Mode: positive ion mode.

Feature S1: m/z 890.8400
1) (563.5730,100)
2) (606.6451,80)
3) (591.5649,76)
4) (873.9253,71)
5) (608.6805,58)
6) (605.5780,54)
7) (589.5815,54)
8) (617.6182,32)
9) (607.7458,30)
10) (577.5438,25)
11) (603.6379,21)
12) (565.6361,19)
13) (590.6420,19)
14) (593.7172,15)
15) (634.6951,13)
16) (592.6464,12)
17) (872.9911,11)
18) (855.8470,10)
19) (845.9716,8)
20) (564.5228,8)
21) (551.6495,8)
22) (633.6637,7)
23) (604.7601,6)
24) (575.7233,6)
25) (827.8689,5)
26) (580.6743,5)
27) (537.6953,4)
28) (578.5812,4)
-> Tentative composition C57H110NO5+. The selected precursor is its M+2 isotope peak. Elutes at 4328 s.

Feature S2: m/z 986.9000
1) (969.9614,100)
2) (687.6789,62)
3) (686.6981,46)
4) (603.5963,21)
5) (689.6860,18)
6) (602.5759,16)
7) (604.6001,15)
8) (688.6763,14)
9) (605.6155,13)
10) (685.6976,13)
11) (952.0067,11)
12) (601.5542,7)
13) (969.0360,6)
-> Tentative composition C63H118NO6+. The selected precursor is its M+2 isotope peak. Elutes at 4329 s.

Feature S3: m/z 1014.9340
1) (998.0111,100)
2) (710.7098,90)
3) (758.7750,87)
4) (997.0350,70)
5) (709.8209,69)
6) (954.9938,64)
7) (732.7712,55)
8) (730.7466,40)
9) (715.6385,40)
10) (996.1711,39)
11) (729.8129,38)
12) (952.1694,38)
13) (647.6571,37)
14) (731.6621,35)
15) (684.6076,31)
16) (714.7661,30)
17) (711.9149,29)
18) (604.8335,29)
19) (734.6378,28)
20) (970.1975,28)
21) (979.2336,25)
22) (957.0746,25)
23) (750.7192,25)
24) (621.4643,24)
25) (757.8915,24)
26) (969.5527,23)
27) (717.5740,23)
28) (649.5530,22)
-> Tentative composition C65H124NO6+. Elutes at 4332 s.

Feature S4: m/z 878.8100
1) (605.6195,100) (C41H81O2+)
2) (577.6116,96)
3) (579.5981,79)
4) (578.5980,24)
5) (861.9041,12)
6) (604.6548,12)
-> Ion formula C55H108NO6+; adduct and structure open. Class: Glycerolipids. This scan alone may not settle the call. Elutes at 4334 s.

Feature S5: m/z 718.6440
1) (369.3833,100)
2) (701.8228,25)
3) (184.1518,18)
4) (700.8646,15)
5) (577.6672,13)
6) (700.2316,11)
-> Tentative composition C49H84NO2+. This scan alone may not settle the call. Some main peaks are unassigned, so the spectrum may be mixed. Elutes at 4336 s.

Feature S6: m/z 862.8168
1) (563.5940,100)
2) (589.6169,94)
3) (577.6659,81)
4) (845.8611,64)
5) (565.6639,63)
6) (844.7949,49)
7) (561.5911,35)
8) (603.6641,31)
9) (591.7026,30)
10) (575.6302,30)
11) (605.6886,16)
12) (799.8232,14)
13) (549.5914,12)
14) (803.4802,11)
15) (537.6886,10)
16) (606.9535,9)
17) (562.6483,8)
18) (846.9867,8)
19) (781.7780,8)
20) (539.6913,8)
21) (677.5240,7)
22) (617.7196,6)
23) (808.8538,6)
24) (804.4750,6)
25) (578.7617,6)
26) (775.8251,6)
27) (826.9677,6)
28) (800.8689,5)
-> Tentative composition C55H108NO5+. Elutes at 4339 s.

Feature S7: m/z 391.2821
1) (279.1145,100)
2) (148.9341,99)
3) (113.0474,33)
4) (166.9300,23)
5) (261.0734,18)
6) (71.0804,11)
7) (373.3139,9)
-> Tentative composition C24H39O4+. This scan alone may not settle the call. Some main peaks are unassigned, so the spectrum may be mixed. Elutes at 4341 s.

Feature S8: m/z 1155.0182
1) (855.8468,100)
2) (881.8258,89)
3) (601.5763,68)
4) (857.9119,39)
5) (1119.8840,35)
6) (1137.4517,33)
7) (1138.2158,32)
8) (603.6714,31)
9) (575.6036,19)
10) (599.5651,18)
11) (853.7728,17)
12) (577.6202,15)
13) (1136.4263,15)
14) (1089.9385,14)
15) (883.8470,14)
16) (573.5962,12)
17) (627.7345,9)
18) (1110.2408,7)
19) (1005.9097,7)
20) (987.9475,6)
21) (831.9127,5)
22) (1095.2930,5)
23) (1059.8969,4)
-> Tentative composition C73H136NO8+. Elutes at 4342 s.

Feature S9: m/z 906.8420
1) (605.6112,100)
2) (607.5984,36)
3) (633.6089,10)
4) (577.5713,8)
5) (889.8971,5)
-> Tentative composition C57H112NO6+. Elutes at 4344 s.

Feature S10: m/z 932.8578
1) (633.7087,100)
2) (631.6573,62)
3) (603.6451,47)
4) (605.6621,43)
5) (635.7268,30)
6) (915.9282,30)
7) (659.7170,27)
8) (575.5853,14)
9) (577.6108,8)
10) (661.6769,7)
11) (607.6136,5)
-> Tentative composition C59H114NO6+. Elutes at 4344 s.

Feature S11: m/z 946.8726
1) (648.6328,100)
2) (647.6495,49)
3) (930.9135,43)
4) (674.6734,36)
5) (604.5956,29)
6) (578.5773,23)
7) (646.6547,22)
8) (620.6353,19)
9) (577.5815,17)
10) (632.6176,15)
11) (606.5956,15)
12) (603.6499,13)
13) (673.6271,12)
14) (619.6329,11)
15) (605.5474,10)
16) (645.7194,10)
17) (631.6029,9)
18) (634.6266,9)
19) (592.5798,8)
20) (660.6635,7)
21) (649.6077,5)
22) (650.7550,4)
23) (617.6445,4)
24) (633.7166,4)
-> Tentative composition C60H116NO6+. Elutes at 4345 s.

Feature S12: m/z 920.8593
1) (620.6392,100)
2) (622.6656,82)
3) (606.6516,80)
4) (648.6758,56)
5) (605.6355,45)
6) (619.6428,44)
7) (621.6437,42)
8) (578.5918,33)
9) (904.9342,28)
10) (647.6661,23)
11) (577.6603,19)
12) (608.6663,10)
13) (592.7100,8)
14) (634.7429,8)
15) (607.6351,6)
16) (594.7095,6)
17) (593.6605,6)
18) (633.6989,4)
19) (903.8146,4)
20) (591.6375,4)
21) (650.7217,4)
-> Tentative composition C58H114NO6+. Elutes at 4349 s.

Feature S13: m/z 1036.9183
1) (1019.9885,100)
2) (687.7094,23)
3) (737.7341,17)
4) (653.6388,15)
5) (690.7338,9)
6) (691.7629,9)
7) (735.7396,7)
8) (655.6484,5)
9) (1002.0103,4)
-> Ion formula C67H122NO6+; adduct and structure open. This scan alone may not settle the call. Some main peaks are unassigned, so the spectrum may be mixed. Elutes at 4350 s.

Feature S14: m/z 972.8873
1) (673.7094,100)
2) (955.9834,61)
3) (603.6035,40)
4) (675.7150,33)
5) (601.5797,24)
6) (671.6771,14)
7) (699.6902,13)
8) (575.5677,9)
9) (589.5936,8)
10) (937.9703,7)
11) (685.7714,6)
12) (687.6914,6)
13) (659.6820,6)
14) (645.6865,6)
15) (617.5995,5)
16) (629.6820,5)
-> Tentative composition C62H118NO6+. Elutes at 4353 s.

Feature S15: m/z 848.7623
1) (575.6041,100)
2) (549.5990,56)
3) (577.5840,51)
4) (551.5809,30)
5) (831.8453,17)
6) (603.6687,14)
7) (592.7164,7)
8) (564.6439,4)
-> Ion formula C53H102NO6+; adduct and structure open. This scan alone may not settle the call. Elutes at 4354 s.

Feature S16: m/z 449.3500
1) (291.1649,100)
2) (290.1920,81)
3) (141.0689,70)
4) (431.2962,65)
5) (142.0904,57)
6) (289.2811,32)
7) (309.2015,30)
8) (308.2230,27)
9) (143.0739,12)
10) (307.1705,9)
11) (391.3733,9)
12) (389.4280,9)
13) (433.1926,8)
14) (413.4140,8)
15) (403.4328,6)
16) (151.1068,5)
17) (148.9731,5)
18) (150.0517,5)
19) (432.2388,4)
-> By mass alone: 151.1068 C5H15N2O3+, 141.0689 C11H9+. Elutes at 4356 s.

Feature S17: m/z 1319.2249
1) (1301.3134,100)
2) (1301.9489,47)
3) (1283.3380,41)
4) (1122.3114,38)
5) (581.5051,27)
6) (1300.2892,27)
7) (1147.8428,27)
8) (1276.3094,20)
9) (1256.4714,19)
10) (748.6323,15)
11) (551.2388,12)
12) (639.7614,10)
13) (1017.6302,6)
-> Tentative composition C90H160NO4+. This ion alone may not settle the call. Elutes at 4359 s.

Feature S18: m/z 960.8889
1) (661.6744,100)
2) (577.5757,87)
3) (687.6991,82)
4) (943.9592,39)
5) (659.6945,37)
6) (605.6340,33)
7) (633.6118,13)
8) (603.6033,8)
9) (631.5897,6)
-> Tentative composition C61H118NO6+. This scan alone may not settle the call. Elutes at 4363 s.

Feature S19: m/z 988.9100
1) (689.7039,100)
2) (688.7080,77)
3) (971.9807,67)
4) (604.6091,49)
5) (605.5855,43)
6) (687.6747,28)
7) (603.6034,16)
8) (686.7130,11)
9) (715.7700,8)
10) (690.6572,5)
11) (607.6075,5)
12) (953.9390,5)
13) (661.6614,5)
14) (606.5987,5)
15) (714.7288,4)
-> Tentative composition C63H120NO6+. The selected precursor is its M+2 isotope peak. Elutes at 4364 s.

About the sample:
Organism: Mus musculus
Mass spectrometer: LTQ Orbitrap Velos
Study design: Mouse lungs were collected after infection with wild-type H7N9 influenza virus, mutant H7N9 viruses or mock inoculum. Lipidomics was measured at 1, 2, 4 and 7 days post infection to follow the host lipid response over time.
Material: lung
Method: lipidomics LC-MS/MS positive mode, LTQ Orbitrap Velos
Time: 7 days
Project: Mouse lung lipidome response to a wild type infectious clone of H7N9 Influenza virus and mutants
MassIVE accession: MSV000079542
